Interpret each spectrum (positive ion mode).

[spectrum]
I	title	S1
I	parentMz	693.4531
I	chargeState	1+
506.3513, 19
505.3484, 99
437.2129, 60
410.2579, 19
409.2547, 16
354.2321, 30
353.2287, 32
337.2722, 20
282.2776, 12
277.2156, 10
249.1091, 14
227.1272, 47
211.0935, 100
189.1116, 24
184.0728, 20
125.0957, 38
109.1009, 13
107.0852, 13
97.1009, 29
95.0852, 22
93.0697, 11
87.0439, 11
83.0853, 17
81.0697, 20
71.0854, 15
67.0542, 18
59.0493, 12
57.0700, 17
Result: Best ion formula, uncertain: C37H66NaO10+. Observed at 9.1 min.
Peak assignments: m/z 505.3484 C28H50NaO6+; m/z 437.2129 C21H34NaO8+; m/z 409.2547 C21H38NaO6+; m/z 353.2287 C18H34NaO5+; m/z 337.2722 C21H37O3+; m/z 277.2156 C18H29O2+; m/z 249.1091 C12H18NaO4+; m/z 227.1272 C12H19O4+; m/z 211.0935 C9H16NaO4+; m/z 189.1116 C9H17O4+; m/z 184.0728 C9H12O4+•; m/z 125.0957 C8H13O+; m/z 109.1009 C8H13+; m/z 107.0852 C8H11+; m/z 97.1009 C7H13+; m/z 95.0852 C7H11+; m/z 93.0697 C7H9+; m/z 87.0439 C4H7O2+; m/z 83.0853 C6H11+; m/z 81.0697 C6H9+; m/z 71.0854 C5H11+; m/z 67.0542 C5H7+; m/z 59.0493 C3H7O+; m/z 57.0700 C4H9+

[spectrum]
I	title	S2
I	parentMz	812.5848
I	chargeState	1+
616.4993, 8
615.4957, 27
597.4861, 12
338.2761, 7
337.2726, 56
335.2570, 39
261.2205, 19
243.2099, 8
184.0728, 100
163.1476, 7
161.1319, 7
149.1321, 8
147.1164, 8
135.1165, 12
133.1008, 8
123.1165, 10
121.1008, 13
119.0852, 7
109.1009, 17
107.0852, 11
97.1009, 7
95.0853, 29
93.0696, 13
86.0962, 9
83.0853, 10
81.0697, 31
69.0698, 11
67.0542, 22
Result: Small ions: 163.1476 C12H19+, 161.1319 C12H17+, 149.1321 C11H17+, 147.1164 C11H15+, 135.1165 C10H15+, 133.1008 C10H13+, 123.1165 C9H15+, 119.0852 C9H11+, 109.1009 C8H13+, 107.0852 C8H11+, 97.1009 C7H13+, 95.0853 C7H11+, 93.0696 C7H9+, 86.0962 C5H12N+, 83.0853 C6H11+, 81.0697 C6H9+, 69.0698 C5H9+, 67.0542 C5H7+. Formula: undetermined. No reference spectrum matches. Observed at 9.1 min.

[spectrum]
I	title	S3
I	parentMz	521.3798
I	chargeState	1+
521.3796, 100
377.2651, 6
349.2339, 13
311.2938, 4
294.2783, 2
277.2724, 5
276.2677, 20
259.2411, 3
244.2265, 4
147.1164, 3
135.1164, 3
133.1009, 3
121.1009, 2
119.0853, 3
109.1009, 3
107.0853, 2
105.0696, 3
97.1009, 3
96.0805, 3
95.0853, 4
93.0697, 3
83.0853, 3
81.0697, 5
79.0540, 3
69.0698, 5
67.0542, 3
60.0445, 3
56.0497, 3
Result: Small ions: 147.1164 C11H15+, 135.1164 C10H15+, 133.1009 C10H13+, 119.0853 C9H11+, 109.1009 C8H13+, 107.0853 C8H11+, 105.0696 C8H9+, 97.1009 C7H13+, 96.0805 C6H10N+, 95.0853 C7H11+, 93.0697 C7H9+, 83.0853 C6H11+, 81.0697 C6H9+, 79.0540 C6H7+, 69.0698 C5H9+, 67.0542 C5H7+, 60.0445 C2H6NO+, 56.0497 C3H6N+. Formula: undetermined. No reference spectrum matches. Observed at 9.1 min.

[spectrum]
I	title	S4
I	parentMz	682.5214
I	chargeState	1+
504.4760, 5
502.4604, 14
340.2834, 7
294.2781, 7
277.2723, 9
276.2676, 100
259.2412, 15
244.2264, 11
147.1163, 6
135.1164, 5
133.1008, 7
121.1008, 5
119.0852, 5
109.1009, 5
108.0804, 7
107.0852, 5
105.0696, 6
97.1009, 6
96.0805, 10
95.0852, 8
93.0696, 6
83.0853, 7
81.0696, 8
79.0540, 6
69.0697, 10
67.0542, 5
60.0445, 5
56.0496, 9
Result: C39H72NO8+; most likely C39H73NO9 as [M+H-H2O]+. No structure assigned. Observed at 9.1 min.
Peak assignments: m/z 504.4760 C33H62NO2+; m/z 502.4604 C33H60NO2+; m/z 340.2834 C20H38NO3+; m/z 294.2781 C19H36NO+; m/z 276.2676 C19H34N+; m/z 259.2412 C19H31+; m/z 244.2264 C14H30NO2+; m/z 147.1163 C11H15+; m/z 135.1164 C10H15+; m/z 133.1008 C10H13+; m/z 119.0852 C9H11+; m/z 109.1009 C8H13+; m/z 108.0804 C7H10N+; m/z 107.0852 C8H11+; m/z 105.0696 C8H9+; m/z 97.1009 C7H13+; m/z 96.0805 C6H10N+; m/z 95.0852 C7H11+; m/z 93.0696 C7H9+; m/z 83.0853 C6H11+; m/z 81.0696 C6H9+; m/z 79.0540 C6H7+; m/z 69.0697 C5H9+; m/z 67.0542 C5H7+; m/z 60.0445 C2H6NO+; m/z 56.0496 C3H6N+

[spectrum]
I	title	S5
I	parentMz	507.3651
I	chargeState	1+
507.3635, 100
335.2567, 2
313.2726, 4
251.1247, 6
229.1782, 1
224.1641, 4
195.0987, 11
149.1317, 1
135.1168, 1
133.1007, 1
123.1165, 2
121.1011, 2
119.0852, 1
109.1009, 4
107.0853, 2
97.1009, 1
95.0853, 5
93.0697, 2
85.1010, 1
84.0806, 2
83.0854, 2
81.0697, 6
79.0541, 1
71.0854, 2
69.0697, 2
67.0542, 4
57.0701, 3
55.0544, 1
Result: Small ions: 149.1317 C11H17+, 135.1168 C10H15+, 133.1007 C10H13+, 123.1165 C9H15+, 119.0852 C9H11+, 109.1009 C8H13+, 107.0853 C8H11+, 97.1009 C7H13+, 95.0853 C7H11+, 93.0697 C7H9+, 85.1010 C6H13+, 84.0806 C5H10N+, 83.0854 C6H11+, 81.0697 C6H9+, 79.0541 C6H7+, 71.0854 C5H11+, 69.0697 C5H9+, 67.0542 C5H7+, 57.0701 C4H9+, 55.0544 C4H7+. Formula: undetermined. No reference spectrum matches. Observed at 9.1 min.

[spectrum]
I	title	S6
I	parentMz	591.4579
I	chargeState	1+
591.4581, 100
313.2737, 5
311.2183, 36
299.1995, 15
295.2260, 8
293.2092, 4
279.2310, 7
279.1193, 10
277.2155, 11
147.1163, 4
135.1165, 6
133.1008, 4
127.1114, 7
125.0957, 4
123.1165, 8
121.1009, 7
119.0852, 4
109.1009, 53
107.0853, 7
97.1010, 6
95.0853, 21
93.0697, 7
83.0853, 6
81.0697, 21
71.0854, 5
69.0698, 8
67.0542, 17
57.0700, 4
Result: Small ions: 147.1163 C11H15+, 135.1165 C10H15+, 133.1008 C10H13+, 127.1114 C8H15O+, 125.0957 C8H13O+, 123.1165 C9H15+, 119.0852 C9H11+, 109.1009 C8H13+, 107.0853 C8H11+, 97.1010 C7H13+, 95.0853 C7H11+, 93.0697 C7H9+, 83.0853 C6H11+, 81.0697 C6H9+, 71.0854 C5H11+, 69.0698 C5H9+, 67.0542 C5H7+, 57.0700 C4H9+. Formula candidates: C34H64NaO6+ (score 0.13, explains 100%). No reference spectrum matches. Observed at 9.1 min.

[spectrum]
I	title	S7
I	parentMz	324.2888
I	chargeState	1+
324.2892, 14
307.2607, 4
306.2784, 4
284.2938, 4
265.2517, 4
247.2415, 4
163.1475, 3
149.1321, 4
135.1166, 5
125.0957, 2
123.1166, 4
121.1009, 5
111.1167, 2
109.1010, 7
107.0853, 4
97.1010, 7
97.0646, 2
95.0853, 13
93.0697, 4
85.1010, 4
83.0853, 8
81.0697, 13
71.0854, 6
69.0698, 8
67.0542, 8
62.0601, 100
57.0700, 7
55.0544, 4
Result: Tentatively the lipid NAE 18:2 (C20H37NO2, [M+H]+). Observed at 9.1 min.
Peak assignments: m/z 324.2892 C20H38NO2+ precursor; m/z 306.2784 C20H36NO+ (loss of H2O); m/z 247.2415 C18H31+ (loss of C2H7NO2); m/z 135.1166 C10H15+; m/z 109.1010 C8H13+; m/z 97.1010 C7H13+; m/z 95.0853 C7H11+; m/z 85.1010 C6H13+; m/z 83.0853 C6H11+; m/z 81.0697 C6H9+; m/z 71.0854 C5H11+; m/z 69.0698 C5H9+; m/z 67.0542 C5H7+; m/z 62.0601 C2H8NO+; m/z 57.0700 C4H9+

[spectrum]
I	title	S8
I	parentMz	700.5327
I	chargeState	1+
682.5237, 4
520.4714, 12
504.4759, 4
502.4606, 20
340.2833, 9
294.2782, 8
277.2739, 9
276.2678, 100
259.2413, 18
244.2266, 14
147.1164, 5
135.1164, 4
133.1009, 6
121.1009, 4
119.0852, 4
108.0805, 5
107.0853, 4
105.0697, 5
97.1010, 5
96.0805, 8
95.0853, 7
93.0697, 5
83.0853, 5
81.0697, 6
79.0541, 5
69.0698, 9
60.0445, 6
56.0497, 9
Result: Likely the lipid HexCer 33:2;O3 (C39H73NO9, [M+H]+). Observed at 9.2 min.
Peak assignments: m/z 682.5237 C39H72NO8+ (loss of H2O); m/z 520.4714 C33H62NO3+; m/z 504.4759 C33H62NO2+; m/z 502.4606 C33H60NO2+; m/z 340.2833 C20H38NO3+; m/z 294.2782 C19H36NO+; m/z 276.2678 C19H34N+; m/z 259.2413 C19H31+; m/z 244.2266 C14H30NO2+; m/z 147.1164 C11H15+; m/z 135.1164 C10H15+; m/z 133.1009 C10H13+; m/z 119.0852 C9H11+; m/z 108.0805 C7H10N+; m/z 107.0853 C8H11+; m/z 105.0697 C8H9+; m/z 97.1010 C7H13+; m/z 96.0805 C6H10N+; m/z 95.0853 C7H11+; m/z 93.0697 C7H9+; m/z 83.0853 C6H11+; m/z 81.0697 C6H9+; m/z 79.0541 C6H7+; m/z 69.0698 C5H9+; m/z 60.0445 C2H6NO+; m/z 56.0497 C3H6N+

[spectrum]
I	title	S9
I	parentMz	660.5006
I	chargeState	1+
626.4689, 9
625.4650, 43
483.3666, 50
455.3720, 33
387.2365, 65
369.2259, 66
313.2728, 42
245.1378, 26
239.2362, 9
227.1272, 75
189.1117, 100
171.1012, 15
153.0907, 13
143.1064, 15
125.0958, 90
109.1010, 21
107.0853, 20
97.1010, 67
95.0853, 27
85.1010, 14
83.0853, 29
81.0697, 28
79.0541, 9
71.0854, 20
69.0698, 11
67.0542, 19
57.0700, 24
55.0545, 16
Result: Best ion formula, uncertain: C36H70NO9+. Observed at 9.2 min.
Peak assignments: m/z 625.4650 C36H65O8+ (loss of H2O + NH3); m/z 483.3666 C28H51O6+; m/z 455.3720 C27H51O5+; m/z 387.2365 C20H35O7+; m/z 313.2728 C19H37O3+; m/z 245.1378 C12H21O5+; m/z 239.2362 C16H31O+; m/z 227.1272 C12H19O4+; m/z 189.1117 C9H17O4+; m/z 171.1012 C9H15O3+; m/z 153.0907 C9H13O2+; m/z 143.1064 C8H15O2+; m/z 125.0958 C8H13O+; m/z 109.1010 C8H13+; m/z 107.0853 C8H11+; m/z 97.1010 C7H13+; m/z 95.0853 C7H11+; m/z 85.1010 C6H13+; m/z 83.0853 C6H11+; m/z 81.0697 C6H9+; m/z 79.0541 C6H7+; m/z 71.0854 C5H11+; m/z 69.0698 C5H9+; m/z 67.0542 C5H7+; m/z 57.0700 C4H9+; m/z 55.0545 C4H7+

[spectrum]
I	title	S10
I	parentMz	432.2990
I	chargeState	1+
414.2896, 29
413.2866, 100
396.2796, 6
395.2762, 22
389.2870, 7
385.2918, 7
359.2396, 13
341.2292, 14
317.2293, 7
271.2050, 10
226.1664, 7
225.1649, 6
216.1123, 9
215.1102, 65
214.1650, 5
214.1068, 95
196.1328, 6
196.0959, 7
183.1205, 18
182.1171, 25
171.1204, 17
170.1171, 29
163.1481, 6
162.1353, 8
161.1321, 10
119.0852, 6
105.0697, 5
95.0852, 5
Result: Small ions: 170.1171 C9H16NO2+, 163.1481 C12H19+, 161.1321 C12H17+, 119.0852 C9H11+, 105.0697 C8H9+, 95.0852 C7H11+. Formula: undetermined. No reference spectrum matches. Observed at 9.2 min.

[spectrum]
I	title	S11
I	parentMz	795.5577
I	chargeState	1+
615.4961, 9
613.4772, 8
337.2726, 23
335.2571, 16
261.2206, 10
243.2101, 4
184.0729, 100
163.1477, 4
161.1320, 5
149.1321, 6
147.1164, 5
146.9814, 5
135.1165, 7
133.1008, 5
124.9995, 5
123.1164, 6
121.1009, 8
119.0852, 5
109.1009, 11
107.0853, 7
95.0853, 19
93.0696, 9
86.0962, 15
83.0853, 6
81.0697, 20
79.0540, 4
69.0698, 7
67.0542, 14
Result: Best ion formula, uncertain: C42H81N2NaO8P+. Another ion of the same compound would help confirm this. Observed at 9.2 min.
Peak assignments: m/z 261.2206 C18H29O+; m/z 243.2101 C18H27+; m/z 163.1477 C12H19+; m/z 161.1320 C12H17+; m/z 149.1321 C11H17+; m/z 147.1164 C11H15+; m/z 146.9814 C2H5NaO4P+; m/z 135.1165 C10H15+; m/z 133.1008 C10H13+; m/z 123.1164 C9H15+; m/z 119.0852 C9H11+; m/z 109.1009 C8H13+; m/z 107.0853 C8H11+; m/z 95.0853 C7H11+; m/z 93.0696 C7H9+; m/z 86.0962 C5H12N+; m/z 83.0853 C6H11+; m/z 81.0697 C6H9+; m/z 79.0540 C6H7+; m/z 69.0698 C5H9+; m/z 67.0542 C5H7+

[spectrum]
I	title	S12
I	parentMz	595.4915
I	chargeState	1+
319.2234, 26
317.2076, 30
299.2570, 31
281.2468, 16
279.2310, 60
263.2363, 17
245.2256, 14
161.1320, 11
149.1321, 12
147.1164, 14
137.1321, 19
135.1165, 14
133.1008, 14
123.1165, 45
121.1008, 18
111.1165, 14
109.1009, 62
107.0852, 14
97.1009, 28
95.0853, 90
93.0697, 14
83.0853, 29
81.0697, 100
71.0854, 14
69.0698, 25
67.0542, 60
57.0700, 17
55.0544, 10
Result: Best ion formula, uncertain: C36H67O6+. Observed at 9.2 min.
Peak assignments: m/z 299.2570 C18H35O3+; m/z 281.2468 C18H33O2+; m/z 279.2310 C18H31O2+; m/z 263.2363 C18H31O+; m/z 245.2256 C18H29+; m/z 161.1320 C12H17+; m/z 149.1321 C11H17+; m/z 147.1164 C11H15+; m/z 137.1321 C10H17+; m/z 135.1165 C10H15+; m/z 133.1008 C10H13+; m/z 123.1165 C9H15+; m/z 111.1165 C8H15+; m/z 109.1009 C8H13+; m/z 107.0852 C8H11+; m/z 97.1009 C7H13+; m/z 95.0853 C7H11+; m/z 93.0697 C7H9+; m/z 83.0853 C6H11+; m/z 81.0697 C6H9+; m/z 71.0854 C5H11+; m/z 69.0698 C5H9+; m/z 67.0542 C5H7+; m/z 57.0700 C4H9+; m/z 55.0544 C4H7+

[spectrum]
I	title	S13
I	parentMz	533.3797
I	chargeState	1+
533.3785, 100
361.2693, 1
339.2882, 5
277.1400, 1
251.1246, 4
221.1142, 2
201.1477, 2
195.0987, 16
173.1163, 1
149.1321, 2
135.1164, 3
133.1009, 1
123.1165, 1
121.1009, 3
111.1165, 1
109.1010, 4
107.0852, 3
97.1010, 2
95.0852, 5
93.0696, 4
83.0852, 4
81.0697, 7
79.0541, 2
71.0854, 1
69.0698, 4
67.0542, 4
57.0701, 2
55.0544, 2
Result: Best ion formula, uncertain: C30H54NaO6+. Observed at 9.2 min.
Peak assignments: m/z 533.3785 C30H54NaO6+ precursor; m/z 361.2693 C21H38NaO3+; m/z 339.2882 C21H39O3+; m/z 277.1400 C14H22NaO4+; m/z 251.1246 C12H20NaO4+; m/z 221.1142 C11H18NaO3+; m/z 201.1477 C11H21O3+; m/z 195.0987 C9H16NaO3+; m/z 173.1163 C9H17O3+; m/z 149.1321 C11H17+; m/z 135.1164 C10H15+; m/z 133.1009 C10H13+; m/z 123.1165 C9H15+; m/z 111.1165 C8H15+; m/z 109.1010 C8H13+; m/z 107.0852 C8H11+; m/z 97.1010 C7H13+; m/z 95.0852 C7H11+; m/z 93.0696 C7H9+; m/z 83.0852 C6H11+; m/z 81.0697 C6H9+; m/z 79.0541 C6H7+; m/z 71.0854 C5H11+; m/z 69.0698 C5H9+; m/z 67.0542 C5H7+; m/z 57.0701 C4H9+; m/z 55.0544 C4H7+

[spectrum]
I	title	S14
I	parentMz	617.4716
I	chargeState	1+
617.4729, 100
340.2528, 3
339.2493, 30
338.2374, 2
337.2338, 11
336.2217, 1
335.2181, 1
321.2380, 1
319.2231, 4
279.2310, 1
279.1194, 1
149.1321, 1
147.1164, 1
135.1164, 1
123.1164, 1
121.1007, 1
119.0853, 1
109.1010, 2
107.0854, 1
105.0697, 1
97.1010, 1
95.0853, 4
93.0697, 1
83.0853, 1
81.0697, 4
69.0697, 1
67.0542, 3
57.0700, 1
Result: Best ion formula, uncertain: C36H66NaO6+. A better scan would help confirm this. Observed at 9.2 min.
Peak assignments: m/z 617.4729 C36H66NaO6+ precursor; m/z 339.2493 C18H36NaO4+; m/z 337.2338 C18H34NaO4+; m/z 319.2231 C18H32NaO3+; m/z 123.1164 C9H15+; m/z 109.1010 C8H13+; m/z 107.0854 C8H11+; m/z 95.0853 C7H11+; m/z 93.0697 C7H9+; m/z 83.0853 C6H11+; m/z 81.0697 C6H9+; m/z 67.0542 C5H7+

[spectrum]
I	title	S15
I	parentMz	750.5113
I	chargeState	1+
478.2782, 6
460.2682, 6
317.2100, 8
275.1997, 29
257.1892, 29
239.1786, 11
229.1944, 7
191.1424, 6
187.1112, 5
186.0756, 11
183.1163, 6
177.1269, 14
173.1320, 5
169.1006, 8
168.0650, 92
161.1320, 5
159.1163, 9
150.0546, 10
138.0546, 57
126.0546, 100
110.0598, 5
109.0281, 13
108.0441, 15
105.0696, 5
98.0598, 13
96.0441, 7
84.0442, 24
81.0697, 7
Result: Small ions: 173.1320 C13H17+, 169.1006 C13H13+, 168.0650 C8H10NO3+, 161.1320 C12H17+, 159.1163 C12H15+, 138.0546 C7H8NO2+, 126.0546 C6H8NO2+, 110.0598 C6H8NO+, 109.0281 C6H5O2+, 108.0441 C6H6NO+, 98.0598 C5H8NO+, 96.0441 C5H6NO+, 84.0442 C4H6NO+, 81.0697 C6H9+. Formula: undetermined. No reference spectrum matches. Observed at 9.2 min.

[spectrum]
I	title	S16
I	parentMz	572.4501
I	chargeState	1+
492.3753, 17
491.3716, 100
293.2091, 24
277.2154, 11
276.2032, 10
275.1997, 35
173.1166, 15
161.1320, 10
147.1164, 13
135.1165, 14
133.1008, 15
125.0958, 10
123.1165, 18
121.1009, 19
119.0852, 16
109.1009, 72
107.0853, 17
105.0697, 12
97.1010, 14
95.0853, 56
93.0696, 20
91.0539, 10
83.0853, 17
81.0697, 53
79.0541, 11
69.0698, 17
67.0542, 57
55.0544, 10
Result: Best ion formula, uncertain: C32H62NO7+. Observed at 9.2 min.
Peak assignments: m/z 491.3716 C30H51O5+ (loss of C2H11NO2); m/z 277.2154 C18H29O2+; m/z 275.1997 C18H27O2+; m/z 173.1166 C9H17O3+; m/z 161.1320 C12H17+; m/z 147.1164 C11H15+; m/z 135.1165 C10H15+; m/z 133.1008 C10H13+; m/z 125.0958 C8H13O+; m/z 123.1165 C9H15+; m/z 119.0852 C9H11+; m/z 109.1009 C8H13+; m/z 107.0853 C8H11+; m/z 105.0697 C8H9+; m/z 97.1010 C7H13+; m/z 95.0853 C7H11+; m/z 93.0696 C7H9+; m/z 91.0539 C7H7+; m/z 83.0853 C6H11+; m/z 81.0697 C6H9+; m/z 79.0541 C6H7+; m/z 69.0698 C5H9+; m/z 67.0542 C5H7+; m/z 55.0544 C4H7+

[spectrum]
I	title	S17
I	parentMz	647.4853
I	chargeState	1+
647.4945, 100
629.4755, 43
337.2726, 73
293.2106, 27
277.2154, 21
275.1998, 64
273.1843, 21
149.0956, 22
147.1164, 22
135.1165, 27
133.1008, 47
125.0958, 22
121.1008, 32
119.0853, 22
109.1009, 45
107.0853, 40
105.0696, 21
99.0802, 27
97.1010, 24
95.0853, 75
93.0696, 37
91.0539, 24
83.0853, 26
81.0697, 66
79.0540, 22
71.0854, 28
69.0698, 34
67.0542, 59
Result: Losses from the precursor: H2O to 629.4755. Formula candidates: C39H67O7+ (score 0.88, explains 100%). Top candidate: [M+H]+ of C39H66O7. Under C39H67O7+: peaks explained: 629.4755 C39H65O6+, 337.2726 C21H37O3+, 293.2106 C18H29O3+, 277.2154 C18H29O2+, 275.1998 C18H27O2+, 273.1843 C18H25O2+, 149.0956 C10H13O+, 147.1164 C11H15+, 135.1165 C10H15+, 133.1008 C10H13+, 125.0958 C8H13O+, 119.0853 C9H11+, 109.1009 C8H13+, 107.0853 C8H11+, 105.0696 C8H9+, 99.0802 C6H11O+, 97.1010 C7H13+, 95.0853 C7H11+, 93.0696 C7H9+, 91.0539 C7H7+, 83.0853 C6H11+, 81.0697 C6H9+, 79.0540 C6H7+, 71.0854 C5H11+, 69.0698 C5H9+, 67.0542 C5H7+. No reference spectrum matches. Observed at 9.2 min.

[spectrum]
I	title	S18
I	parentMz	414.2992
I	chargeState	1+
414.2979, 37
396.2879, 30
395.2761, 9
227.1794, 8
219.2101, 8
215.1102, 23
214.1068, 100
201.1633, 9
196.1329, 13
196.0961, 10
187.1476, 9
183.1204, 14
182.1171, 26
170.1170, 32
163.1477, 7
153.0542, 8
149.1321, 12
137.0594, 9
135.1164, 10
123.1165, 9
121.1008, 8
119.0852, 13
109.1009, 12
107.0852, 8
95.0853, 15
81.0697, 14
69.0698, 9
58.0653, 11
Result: C26H40NO3+; most likely C26H39NO3 as [M+H]+. No structure assigned. Observed at 9.3 min.
Candidates for C26H39NO3 [M+H]+, with the chance of each: CC=C(C)C1C=CC2CC(C)CC(C)C2C1C(O)=C1C(=O)C(C(C)CC)N(C)C1=O (28%); Trichobotrysin E, CC=C(C)C1C(C)=CC2CCCC(C)C2C1C(O)=C1C(=O)C(C(C)CC)N(C)C1=O (17%); not listed (55%)
Peak assignments: m/z 414.2979 C26H40NO3+ precursor; m/z 396.2879 C26H38NO2+ (loss of H2O); m/z 227.1794 C17H23+; m/z 219.2101 C16H27+; m/z 201.1633 C15H21+; m/z 196.1329 C11H18NO2+; m/z 196.0961 C10H14NO3+; m/z 187.1476 C14H19+; m/z 182.1171 C10H16NO2+; m/z 170.1170 C9H16NO2+; m/z 163.1477 C12H19+; m/z 153.0542 C8H9O3+; m/z 149.1321 C11H17+; m/z 137.0594 C8H9O2+; m/z 135.1164 C10H15+; m/z 123.1165 C9H15+; m/z 119.0852 C9H11+; m/z 109.1009 C8H13+; m/z 107.0852 C8H11+; m/z 95.0853 C7H11+; m/z 81.0697 C6H9+; m/z 69.0698 C5H9+; m/z 58.0653 C3H8N+

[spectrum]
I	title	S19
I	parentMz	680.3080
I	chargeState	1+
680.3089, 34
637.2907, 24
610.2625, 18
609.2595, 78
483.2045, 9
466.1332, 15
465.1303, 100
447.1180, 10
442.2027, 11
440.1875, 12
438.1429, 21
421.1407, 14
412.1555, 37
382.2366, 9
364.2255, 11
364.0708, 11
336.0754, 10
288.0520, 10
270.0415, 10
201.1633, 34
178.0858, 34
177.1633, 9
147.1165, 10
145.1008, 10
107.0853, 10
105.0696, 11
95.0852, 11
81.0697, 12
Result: Small ions: 147.1165 C11H15+, 145.1008 C11H13+, 107.0853 C8H11+, 105.0696 C8H9+, 95.0852 C7H11+, 81.0697 C6H9+. Formula: undetermined. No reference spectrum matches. Observed at 9.3 min.

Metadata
Sample origin: Alternaria
MS platform: Q Exactive
Sample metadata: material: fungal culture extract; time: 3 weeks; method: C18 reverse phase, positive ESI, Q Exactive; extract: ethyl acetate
Title: Chemical and Genetic Fungal Diversity
Keywords: LCMS, ALTERNARIA
